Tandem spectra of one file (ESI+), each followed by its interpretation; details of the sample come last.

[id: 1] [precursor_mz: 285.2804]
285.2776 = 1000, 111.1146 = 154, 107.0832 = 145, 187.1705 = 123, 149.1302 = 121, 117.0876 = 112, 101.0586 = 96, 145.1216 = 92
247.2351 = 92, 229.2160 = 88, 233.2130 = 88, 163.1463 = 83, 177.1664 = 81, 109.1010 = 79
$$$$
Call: Ion formula probably C18H37O2+. A better scan would help confirm this. Elutes at 0.9 min.

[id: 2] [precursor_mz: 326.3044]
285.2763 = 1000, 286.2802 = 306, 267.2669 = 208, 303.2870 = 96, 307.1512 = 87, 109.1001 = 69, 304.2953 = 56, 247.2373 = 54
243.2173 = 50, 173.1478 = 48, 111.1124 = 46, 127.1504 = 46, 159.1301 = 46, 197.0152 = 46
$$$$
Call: Ion formula probably C20H40NO2+. A better scan would help confirm this. Elutes at 1.0 min.
Chance of each structure for C20H36O2 [M+NH4]+: Sclareol, C=CC(C)(O)CCC1C(C)(O)CCC2C(C)(C)CCCC21C 0.25 | none of these 0.75

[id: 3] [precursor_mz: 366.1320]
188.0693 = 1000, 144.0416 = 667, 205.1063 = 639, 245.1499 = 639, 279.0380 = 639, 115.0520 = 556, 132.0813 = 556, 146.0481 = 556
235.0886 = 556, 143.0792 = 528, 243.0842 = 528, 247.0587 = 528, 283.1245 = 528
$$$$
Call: Ion formula probably C19H21NNaO5+. Another ion of the same compound would help confirm this. Elutes at 1.2 min.

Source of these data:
Organism or sample type: Homo sapiens
Acquired on: maXis
Study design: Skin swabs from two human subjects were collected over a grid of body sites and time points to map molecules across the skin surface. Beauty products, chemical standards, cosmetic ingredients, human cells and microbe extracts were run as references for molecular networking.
Material: skin swab
Study: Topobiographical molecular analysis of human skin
